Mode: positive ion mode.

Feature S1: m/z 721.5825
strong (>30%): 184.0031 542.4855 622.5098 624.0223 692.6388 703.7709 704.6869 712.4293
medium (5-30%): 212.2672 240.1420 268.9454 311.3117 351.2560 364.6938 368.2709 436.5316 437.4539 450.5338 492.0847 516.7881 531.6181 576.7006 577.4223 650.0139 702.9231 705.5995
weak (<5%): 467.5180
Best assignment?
Tentative composition C39H82N2O7P+. A better scan would help confirm this. RT 46.7 min.

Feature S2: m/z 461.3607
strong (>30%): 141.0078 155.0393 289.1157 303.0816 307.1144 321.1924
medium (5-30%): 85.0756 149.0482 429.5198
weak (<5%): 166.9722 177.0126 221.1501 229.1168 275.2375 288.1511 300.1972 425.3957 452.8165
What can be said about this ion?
Tentative composition C29H49O4+. This ion alone may not settle the call. Much of the strong signal is not assigned to this ion. RT 46.7 min.

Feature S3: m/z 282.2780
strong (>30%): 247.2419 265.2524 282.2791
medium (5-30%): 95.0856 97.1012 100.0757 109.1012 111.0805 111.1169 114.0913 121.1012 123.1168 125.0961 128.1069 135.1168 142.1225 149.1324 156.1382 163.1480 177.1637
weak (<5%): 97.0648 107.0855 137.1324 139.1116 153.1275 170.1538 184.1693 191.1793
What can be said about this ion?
A weak lead: FA 18:1 amide, C18H35NO, [M+H]+. RT 46.7 min.
Peaks:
  95.0856 C7H11+
  97.0648 C6H9O+
  97.1012 C7H13+
  100.0757 C5H10NO+
  107.0855 C8H11+
  109.1012 C8H13+
  111.0805 C7H11O+
  111.1169 C8H15+
  114.0913 C6H12NO+
  121.1012 C9H13+
  123.1168 C9H15+
  125.0961 C8H13O+
  128.1069 C7H14NO+
  135.1168 C10H15+
  137.1324 C10H17+
  139.1116 C9H15O+
  142.1225 C8H16NO+
  149.1324 C11H17+
  153.1275 C10H17O+
  156.1382 C9H18NO+
  170.1538 C10H20NO+
  184.1693 C11H22NO+ (loss of C7H14)
  247.2419 C18H31+ (loss of H2O + NH3)
  265.2524 C18H33O+ (loss of NH3)
  282.2791 precursor

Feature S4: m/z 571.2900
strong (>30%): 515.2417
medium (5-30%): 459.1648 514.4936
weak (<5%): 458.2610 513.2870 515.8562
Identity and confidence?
Tentative composition C27H50NaO7P2+. A better scan would help confirm this. RT 46.8 min.

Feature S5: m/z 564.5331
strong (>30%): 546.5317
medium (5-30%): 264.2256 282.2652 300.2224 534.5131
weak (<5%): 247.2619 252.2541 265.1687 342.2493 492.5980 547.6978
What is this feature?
Tentative composition C36H70NO3+. A better scan would help confirm this. Much of the strong signal is not assigned to this ion. RT 46.8 min.

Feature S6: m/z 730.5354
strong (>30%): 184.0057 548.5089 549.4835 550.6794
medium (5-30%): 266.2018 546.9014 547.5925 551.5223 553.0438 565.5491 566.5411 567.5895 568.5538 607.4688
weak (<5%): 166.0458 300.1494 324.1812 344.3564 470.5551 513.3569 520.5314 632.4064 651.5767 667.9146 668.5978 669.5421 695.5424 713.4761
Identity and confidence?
Tentative composition C40H77NO8P+. A better scan would help confirm this. RT 46.9 min.

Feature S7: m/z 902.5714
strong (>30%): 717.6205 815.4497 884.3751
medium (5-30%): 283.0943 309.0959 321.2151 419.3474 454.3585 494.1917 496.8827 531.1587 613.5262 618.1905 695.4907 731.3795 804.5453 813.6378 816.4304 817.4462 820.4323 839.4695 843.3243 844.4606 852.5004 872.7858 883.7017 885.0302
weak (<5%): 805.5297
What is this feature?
Tentative composition C47H85NO13P+. Much of the strong signal is not assigned to this ion. RT 46.9 min.

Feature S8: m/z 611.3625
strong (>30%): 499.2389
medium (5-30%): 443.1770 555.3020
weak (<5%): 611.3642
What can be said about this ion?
Tentative composition C40H52O3P+. Likely class: Benzene and substituted derivatives. RT 47.0 min.
Possible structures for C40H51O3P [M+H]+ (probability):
  CC(C)(C)c1ccc(OP(Oc2ccc(-c3ccccc3)cc2)Oc2ccc(C(C)(C)C)cc2C(C)(C)C)c(C(C)(C)C)c1 (in silico) 0.10
  other 0.90
Peaks:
  443.1770 C28H28O3P+
  499.2389 C32H36O3P+
  555.3020 C36H44O3P+ (loss of C4H8)
  611.3642 precursor

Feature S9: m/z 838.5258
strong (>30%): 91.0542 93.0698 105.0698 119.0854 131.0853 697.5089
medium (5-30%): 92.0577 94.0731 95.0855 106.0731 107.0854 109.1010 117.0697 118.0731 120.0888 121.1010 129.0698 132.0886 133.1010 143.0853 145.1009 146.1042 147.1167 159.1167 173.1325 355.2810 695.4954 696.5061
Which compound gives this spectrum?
Tentative composition C49H75NO8P+. The selected precursor is its M+2 isotope peak. RT 47.1 min.

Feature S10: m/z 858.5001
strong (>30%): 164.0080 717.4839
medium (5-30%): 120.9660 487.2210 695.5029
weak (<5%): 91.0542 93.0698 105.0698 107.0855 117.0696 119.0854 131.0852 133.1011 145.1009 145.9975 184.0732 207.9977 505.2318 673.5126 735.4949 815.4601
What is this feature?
Likely the lipid PE 44:12 (C49H74NO8P, [M+Na]+). RT 47.1 min.
Peaks:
  164.0080 C2H8NNaO4P+
  207.9977 C3H8NNaO6P+
  487.2210 C25H37NaO6P+
  717.4839 C47H66NaO4+

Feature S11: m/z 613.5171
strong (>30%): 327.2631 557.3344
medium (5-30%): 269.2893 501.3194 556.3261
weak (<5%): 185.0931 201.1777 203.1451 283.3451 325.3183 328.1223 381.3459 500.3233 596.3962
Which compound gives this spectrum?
Tentative composition C40H69O4+. A better scan would help confirm this. Much of the strong signal is not assigned to this ion. RT 47.3 min.

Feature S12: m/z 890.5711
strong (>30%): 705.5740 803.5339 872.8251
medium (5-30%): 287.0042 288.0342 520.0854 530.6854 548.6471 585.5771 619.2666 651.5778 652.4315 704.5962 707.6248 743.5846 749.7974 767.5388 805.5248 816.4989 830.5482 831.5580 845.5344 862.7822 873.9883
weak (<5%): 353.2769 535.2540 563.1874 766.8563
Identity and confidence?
Tentative composition C46H85NO13P+. This ion alone may not settle the call. RT 47.4 min.

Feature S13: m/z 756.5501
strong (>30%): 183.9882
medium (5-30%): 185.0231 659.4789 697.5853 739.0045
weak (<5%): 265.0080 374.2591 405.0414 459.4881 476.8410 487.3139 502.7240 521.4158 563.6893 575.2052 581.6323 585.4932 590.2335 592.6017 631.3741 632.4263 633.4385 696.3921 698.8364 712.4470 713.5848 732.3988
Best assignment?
Tentative composition C42H79NO8P+. RT 47.4 min.

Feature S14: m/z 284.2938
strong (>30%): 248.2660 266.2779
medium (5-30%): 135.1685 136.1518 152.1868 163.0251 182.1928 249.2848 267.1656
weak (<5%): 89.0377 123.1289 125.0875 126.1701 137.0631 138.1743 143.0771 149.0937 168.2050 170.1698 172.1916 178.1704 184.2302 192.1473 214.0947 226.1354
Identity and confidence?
Tentative composition C18H38NO+. Much of the strong signal is not assigned to this ion. RT 47.4 min.

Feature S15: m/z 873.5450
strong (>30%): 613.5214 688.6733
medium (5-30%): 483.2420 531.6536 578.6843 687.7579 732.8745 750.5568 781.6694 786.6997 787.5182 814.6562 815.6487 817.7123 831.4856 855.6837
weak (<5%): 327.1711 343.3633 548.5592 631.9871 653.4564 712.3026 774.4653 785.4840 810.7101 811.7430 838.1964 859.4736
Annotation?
Likely the lipid PI 37:4 (C46H81O13P, [M+H]+). RT 47.5 min.

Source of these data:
Organism: Mus musculus
Mass spectrometer: LTQ Orbitrap Velos
Treatment: West Nile virus E218A mutant
Method: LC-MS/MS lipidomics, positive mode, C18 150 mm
Time: 6 days
Material: brain cortex
Extract: MPLEx chloroform/methanol, lipid phase
Strain: C57BL/6J
Data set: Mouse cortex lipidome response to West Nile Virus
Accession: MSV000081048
